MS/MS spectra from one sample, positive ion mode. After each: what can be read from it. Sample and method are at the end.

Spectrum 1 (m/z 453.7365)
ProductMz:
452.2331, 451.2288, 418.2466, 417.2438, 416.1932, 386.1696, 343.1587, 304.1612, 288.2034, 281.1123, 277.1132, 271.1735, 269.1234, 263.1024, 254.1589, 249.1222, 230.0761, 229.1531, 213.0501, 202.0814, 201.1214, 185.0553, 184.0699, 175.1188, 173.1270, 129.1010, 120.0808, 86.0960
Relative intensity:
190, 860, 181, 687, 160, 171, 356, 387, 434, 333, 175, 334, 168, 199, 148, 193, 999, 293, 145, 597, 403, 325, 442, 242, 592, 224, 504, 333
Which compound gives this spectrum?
Fragments with one fitting formula: 120.0808 C8H10N+, 86.0960 C5H12N+. Often a marker: 120.0808 (phenylalanine immonium), 86.0960 (leucine or isoleucine immonium); isomers are possible. Elutes at 3.8 min.

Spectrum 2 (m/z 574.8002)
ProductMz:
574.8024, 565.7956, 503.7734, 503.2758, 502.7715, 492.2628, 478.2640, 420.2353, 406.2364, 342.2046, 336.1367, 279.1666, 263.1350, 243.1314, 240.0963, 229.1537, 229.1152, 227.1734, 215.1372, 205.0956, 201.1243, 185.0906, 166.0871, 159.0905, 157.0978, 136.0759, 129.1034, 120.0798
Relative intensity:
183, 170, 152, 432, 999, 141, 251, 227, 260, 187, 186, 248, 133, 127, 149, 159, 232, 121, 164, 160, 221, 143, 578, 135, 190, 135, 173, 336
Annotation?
No confident match or formula. Elutes at 3.8 min.

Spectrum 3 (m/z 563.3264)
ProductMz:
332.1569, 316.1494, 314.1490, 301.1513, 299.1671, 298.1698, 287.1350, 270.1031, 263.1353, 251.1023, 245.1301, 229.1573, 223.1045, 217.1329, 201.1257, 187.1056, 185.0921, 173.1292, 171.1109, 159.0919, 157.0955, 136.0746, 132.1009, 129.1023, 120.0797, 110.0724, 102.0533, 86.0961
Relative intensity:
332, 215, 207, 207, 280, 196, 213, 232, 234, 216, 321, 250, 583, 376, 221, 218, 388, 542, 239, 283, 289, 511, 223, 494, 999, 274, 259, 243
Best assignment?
Fragments with one fitting formula: 129.1023 C6H13N2O+, 86.0961 C5H12N+. Often a marker: 86.0961 (leucine or isoleucine immonium); isomers are possible. Elutes at 3.8 min.

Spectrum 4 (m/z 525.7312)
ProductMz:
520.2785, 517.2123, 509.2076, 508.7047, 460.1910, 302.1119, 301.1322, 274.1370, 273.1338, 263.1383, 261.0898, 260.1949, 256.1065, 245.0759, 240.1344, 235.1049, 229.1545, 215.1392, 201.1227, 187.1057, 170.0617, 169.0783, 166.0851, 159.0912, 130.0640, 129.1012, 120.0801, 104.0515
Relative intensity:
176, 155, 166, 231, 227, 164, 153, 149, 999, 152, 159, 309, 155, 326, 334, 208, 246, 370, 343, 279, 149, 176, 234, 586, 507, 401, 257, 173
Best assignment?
Mass differences fit NH3 to 508.7047. Fragments with one fitting formula: 159.0912 C10H11N2+, 120.0801 C8H10N+. Often a marker: 159.0912 (tryptophan immonium), 120.0801 (phenylalanine immonium); isomers are possible. Elutes at 3.8 min.

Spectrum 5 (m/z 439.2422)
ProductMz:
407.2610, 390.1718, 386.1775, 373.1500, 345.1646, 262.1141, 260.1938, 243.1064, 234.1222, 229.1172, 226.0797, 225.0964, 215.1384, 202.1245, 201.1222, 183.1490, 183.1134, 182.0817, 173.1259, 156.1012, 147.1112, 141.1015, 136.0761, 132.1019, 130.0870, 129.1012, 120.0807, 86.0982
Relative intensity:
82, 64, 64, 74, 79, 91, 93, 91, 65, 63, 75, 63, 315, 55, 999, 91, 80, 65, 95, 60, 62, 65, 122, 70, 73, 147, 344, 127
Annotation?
Fragments with one fitting formula: 156.1012 C8H14NO2+, 141.1015 C7H13N2O+, 132.1019 C6H14NO2+, 120.0807 C8H10N+. Often a marker: 120.0807 (phenylalanine immonium); isomers are possible. Elutes at 3.8 min.

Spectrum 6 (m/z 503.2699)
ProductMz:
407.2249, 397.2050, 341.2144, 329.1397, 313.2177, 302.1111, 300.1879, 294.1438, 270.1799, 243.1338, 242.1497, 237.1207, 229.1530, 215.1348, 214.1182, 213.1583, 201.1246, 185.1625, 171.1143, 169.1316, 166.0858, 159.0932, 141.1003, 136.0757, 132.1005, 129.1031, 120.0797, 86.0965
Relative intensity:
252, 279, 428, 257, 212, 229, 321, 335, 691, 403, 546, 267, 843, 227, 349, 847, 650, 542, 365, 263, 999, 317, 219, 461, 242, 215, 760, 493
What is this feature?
Fragments with one fitting formula: 136.0757 C8H10NO+, 86.0965 C5H12N+. Often a marker: 136.0757 (tyrosine immonium), 86.0965 (leucine or isoleucine immonium); isomers are possible. Elutes at 3.8 min.

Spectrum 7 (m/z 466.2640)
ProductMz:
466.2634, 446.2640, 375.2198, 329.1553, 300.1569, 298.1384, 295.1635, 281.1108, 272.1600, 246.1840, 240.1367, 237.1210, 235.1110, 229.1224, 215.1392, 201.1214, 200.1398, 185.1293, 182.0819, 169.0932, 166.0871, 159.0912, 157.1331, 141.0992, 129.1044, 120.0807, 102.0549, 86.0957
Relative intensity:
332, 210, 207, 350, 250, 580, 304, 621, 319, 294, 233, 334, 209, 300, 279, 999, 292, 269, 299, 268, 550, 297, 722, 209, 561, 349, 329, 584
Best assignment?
Fragments with one fitting formula: 159.0912 C10H11N2+, 157.1331 C8H17N2O+, 120.0807 C8H10N+, 102.0549 C4H8NO2+, 86.0957 C5H12N+. Often a marker: 159.0912 (tryptophan immonium), 120.0807 (phenylalanine immonium), 86.0957 (leucine or isoleucine immonium); isomers are possible. Elutes at 3.7 min.

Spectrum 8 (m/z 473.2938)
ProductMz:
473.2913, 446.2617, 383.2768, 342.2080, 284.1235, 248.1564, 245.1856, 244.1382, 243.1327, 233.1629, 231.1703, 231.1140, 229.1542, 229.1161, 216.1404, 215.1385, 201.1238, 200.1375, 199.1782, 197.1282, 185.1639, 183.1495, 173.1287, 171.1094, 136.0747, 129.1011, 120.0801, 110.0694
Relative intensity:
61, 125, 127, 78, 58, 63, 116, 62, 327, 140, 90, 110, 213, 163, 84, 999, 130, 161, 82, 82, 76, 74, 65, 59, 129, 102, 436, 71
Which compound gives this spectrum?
Ion C22H41N4O7+, likely [M+H]+ of C22H40N4O7; structure open. This scan alone may not settle the call. Confidence 0.74. Elutes at 3.7 min.
Peak assignments: m/z 473.2913 C22H41N4O7+ precursor; m/z 383.2768 C20H37N3O4+•; m/z 284.1235 C12H18N3O5+; m/z 245.1856 C12H25N2O3+; m/z 243.1327 C11H19N2O4+; m/z 231.1703 C11H23N2O3+; m/z 229.1542 C11H21N2O3+; m/z 215.1385 C10H19N2O3+; m/z 201.1238 C9H17N2O3+; m/z 197.1282 C10H17N2O2+; m/z 185.1639 C10H21N2O+; m/z 183.1495 C10H19N2O+; m/z 173.1287 C8H17N2O2+; m/z 136.0747 C8H10NO+; m/z 129.1011 C6H13N2O+; m/z 120.0801 C8H10N+

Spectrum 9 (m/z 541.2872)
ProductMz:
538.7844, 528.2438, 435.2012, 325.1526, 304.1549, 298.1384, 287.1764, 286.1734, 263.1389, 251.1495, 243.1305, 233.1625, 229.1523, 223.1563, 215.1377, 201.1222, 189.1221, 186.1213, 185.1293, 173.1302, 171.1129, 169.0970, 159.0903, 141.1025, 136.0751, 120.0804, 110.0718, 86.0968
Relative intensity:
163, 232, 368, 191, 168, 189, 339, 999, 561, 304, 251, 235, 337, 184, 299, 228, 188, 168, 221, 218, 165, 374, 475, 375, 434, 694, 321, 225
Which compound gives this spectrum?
Fragments with one fitting formula: 171.1129 C8H15N2O2+, 169.0970 C8H13N2O2+, 136.0751 C8H10NO+, 120.0804 C8H10N+, 86.0968 C5H12N+. Often a marker: 136.0751 (tyrosine immonium), 120.0804 (phenylalanine immonium), 86.0968 (leucine or isoleucine immonium); isomers are possible. Tentative formulas, best first: C28H42N2NaO7+ 0.12. Elutes at 3.8 min.

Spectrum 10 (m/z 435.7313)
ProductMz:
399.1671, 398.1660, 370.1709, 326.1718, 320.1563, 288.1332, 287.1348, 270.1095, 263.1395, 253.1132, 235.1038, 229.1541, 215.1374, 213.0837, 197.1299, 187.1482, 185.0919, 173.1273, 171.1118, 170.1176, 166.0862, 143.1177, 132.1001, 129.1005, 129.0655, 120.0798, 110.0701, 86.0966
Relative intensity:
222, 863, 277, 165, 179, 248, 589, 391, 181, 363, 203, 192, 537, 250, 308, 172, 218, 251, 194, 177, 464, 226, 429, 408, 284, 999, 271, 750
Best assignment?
Fragments with one fitting formula: 170.1176 C9H16NO2+, 166.0862 C9H12NO2+, 143.1177 C7H15N2O+, 129.0655 C5H9N2O2+, 86.0966 C5H12N+. Often a marker: 86.0966 (leucine or isoleucine immonium); isomers are possible. Elutes at 3.7 min.

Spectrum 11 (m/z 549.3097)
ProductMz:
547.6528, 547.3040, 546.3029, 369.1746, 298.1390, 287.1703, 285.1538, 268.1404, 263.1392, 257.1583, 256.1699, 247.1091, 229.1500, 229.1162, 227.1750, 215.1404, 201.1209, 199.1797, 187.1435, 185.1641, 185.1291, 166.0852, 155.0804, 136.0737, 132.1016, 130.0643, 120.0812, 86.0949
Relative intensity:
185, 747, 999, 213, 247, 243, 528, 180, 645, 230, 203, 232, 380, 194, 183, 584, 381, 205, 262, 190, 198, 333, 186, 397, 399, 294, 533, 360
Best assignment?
Fragments with one fitting formula: 132.1016 C6H14NO2+, 130.0643 C9H8N+. Often a marker: 130.0643 (indole methylene); isomers are possible. Elutes at 3.8 min.

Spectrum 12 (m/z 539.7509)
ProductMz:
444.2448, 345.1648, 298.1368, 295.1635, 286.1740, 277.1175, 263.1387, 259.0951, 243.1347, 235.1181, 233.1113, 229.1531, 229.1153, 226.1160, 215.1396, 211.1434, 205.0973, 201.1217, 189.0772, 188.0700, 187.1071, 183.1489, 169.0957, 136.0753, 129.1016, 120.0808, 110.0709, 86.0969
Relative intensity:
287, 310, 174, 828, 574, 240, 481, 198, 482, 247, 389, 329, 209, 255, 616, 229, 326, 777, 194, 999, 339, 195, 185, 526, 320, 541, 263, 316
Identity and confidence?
Fragments with one fitting formula: 136.0753 C8H10NO+, 129.1016 C6H13N2O+, 120.0808 C8H10N+, 110.0709 C5H8N3+. Often a marker: 136.0753 (tyrosine immonium), 120.0808 (phenylalanine immonium), 110.0709 (histidine immonium); isomers are possible. Elutes at 3.7 min.

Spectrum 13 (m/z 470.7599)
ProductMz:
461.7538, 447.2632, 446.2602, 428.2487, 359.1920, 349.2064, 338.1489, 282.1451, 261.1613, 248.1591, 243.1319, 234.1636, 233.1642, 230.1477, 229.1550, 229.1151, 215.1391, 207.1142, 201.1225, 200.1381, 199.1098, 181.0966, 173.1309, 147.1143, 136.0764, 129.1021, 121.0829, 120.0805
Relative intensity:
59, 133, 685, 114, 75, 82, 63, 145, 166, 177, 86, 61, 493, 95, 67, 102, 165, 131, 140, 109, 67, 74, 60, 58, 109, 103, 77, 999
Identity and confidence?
Fragments with one fitting formula: 129.1021 C6H13N2O+, 120.0805 C8H10N+. Often a marker: 120.0805 (phenylalanine immonium); isomers are possible. Elutes at 3.8 min.

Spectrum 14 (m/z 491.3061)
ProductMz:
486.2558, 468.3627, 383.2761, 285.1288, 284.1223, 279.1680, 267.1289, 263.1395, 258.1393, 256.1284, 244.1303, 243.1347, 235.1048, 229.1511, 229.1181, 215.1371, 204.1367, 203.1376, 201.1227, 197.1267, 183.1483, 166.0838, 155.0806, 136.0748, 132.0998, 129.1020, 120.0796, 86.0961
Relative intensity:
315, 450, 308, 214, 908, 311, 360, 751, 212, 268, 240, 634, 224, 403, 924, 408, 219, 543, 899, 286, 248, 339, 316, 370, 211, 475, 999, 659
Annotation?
Fragments with one fitting formula: 155.0806 C7H11N2O2+, 129.1020 C6H13N2O+, 86.0961 C5H12N+. Often a marker: 86.0961 (leucine or isoleucine immonium); isomers are possible. Elutes at 3.7 min.

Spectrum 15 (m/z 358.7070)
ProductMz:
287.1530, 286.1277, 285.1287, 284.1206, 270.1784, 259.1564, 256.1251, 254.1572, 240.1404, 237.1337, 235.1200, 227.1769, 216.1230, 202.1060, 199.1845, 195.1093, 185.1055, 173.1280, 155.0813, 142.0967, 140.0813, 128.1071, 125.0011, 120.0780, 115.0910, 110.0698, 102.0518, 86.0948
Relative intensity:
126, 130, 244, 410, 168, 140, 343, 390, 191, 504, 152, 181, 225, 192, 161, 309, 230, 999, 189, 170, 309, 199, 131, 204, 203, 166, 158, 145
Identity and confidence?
Fragments with one fitting formula: 155.0813 C7H11N2O2+, 142.0967 C6H12N3O+, 140.0813 C6H10N3O+, 128.1071 C7H14NO+. Elutes at 3.7 min.

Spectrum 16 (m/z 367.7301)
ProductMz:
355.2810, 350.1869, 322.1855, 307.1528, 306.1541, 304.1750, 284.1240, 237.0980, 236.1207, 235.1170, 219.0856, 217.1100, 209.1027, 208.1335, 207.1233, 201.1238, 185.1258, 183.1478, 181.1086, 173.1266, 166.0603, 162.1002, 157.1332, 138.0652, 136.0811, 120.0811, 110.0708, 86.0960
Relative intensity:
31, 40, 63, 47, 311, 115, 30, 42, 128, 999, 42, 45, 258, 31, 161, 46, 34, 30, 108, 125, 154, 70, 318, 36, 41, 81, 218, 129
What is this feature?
Fragments with one fitting formula: 157.1332 C8H17N2O+, 110.0708 C5H8N3+, 86.0960 C5H12N+. Often a marker: 110.0708 (histidine immonium); isomers are possible. Elutes at 3.7 min.

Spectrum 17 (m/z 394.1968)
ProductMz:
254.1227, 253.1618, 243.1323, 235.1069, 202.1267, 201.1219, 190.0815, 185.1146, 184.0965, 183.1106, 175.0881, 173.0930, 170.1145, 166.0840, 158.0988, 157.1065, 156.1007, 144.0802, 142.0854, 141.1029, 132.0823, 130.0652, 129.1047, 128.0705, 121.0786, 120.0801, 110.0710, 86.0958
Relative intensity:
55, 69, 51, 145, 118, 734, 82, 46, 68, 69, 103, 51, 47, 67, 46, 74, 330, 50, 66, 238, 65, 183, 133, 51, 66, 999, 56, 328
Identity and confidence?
Tentatively Leu-Phe-Asp, CC(C)CC(N)C(=O)NC(Cc1ccccc1)C(=O)NC(CC(=O)O)C(=O)O or a related isomer (C19H27N3O6, [M+H]+). Confidence 0.52. Elutes at 3.7 min.
Peak assignments: m/z 243.1323 C11H19N2O4+; m/z 235.1069 C12H15N2O3+; m/z 201.1219 C9H17N2O3+; m/z 190.0815 C6H12N3O4+; m/z 184.0965 C9H14NO3+; m/z 156.1007 C8H14NO2+; m/z 144.0802 C10H10N+; m/z 142.0854 C7H12NO2+; m/z 130.0652 C9H8N+; m/z 128.0705 C6H10NO2+; m/z 120.0801 C8H10N+; m/z 110.0710 C5H8N3+; m/z 86.0958 C5H12N+

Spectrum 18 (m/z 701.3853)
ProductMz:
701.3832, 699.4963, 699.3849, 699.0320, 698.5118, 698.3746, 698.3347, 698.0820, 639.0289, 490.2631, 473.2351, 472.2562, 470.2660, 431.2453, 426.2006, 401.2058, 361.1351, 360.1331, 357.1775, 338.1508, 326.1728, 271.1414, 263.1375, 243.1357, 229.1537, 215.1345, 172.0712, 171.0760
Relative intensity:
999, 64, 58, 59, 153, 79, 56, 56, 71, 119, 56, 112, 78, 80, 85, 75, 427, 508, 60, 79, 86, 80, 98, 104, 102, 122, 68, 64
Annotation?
Fragments with one fitting formula: 172.0712 C6H10N3O3+, 171.0760 C7H11N2O3+. Elutes at 3.8 min.

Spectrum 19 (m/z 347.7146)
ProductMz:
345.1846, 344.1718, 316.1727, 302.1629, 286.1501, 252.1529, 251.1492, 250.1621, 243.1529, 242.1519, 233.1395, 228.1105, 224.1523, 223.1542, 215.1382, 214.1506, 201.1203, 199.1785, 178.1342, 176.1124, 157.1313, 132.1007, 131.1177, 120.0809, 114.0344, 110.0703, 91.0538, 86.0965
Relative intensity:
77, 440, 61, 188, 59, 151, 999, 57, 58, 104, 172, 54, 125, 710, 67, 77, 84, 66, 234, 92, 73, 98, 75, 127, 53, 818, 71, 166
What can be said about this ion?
Fragments with one fitting formula: 131.1177 C6H15N2O+, 120.0809 C8H10N+, 91.0538 C7H7+, 86.0965 C5H12N+. Often a marker: 86.0965 (leucine or isoleucine immonium); isomers are possible. Elutes at 3.8 min.

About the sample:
Species: Homo sapiens
Mass spectrometer: maXis
Sample metadata: clinical group: cystic fibrosis; method: Bruker maXis Impact II, C18 reversed-phase LC-MS/MS; material: sputum; extract: ethyl acetate and methanol
Title: Longitudinal CF Sputum Samples
